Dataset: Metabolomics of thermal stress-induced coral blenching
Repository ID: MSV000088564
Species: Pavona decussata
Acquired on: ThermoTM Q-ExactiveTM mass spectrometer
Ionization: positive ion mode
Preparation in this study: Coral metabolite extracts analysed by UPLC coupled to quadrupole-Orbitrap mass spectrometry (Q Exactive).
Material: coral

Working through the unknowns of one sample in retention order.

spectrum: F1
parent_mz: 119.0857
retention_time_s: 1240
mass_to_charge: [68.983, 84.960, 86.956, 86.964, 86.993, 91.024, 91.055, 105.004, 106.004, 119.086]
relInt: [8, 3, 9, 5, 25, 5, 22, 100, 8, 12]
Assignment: Tentative composition C9H11+. Possibly formed in the source. Some main peaks are unassigned, so the spectrum may be mixed.

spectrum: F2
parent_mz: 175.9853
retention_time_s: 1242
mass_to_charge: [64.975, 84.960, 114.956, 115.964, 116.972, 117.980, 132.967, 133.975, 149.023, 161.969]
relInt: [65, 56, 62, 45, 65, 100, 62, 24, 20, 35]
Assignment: Reads as inorganic or metal-containing ion.

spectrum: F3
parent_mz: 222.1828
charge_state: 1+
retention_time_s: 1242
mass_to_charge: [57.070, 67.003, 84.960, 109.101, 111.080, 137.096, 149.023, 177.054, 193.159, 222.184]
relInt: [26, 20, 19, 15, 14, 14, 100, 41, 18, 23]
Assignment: Small ions: 57.070 C4H9+.

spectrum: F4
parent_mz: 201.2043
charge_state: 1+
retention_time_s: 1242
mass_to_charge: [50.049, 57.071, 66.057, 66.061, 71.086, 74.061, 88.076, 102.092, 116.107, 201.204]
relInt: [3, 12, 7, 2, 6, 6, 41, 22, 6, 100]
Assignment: No confident match or formula.

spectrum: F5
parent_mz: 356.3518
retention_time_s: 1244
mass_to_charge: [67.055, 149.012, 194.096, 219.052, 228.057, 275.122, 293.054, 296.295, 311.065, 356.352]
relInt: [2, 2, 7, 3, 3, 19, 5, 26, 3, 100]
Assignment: Tentative composition C22H46NO2+.

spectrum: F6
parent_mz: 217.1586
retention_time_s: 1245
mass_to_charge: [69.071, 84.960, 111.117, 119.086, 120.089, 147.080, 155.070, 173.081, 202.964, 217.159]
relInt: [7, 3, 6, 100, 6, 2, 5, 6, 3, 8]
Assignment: Tentative composition C15H21O+. Possibly formed in the source.
Fragment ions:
69.071 C5H9+
111.117 C8H15+
119.086 C9H11+ loss of C6H10O
217.159 C15H21O+ precursor

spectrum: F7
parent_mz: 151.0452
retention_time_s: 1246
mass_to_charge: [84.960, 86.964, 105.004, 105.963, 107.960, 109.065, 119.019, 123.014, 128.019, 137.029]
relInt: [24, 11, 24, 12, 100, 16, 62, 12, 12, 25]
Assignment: Losses from the precursor: C2H4 to 123.014, CH4O to 119.019, C2H6O to 105.004.

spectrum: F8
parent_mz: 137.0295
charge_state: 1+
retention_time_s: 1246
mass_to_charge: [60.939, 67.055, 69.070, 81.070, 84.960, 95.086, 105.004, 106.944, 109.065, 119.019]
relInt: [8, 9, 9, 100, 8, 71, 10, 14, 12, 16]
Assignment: Losses from the precursor: H2O to 119.019.
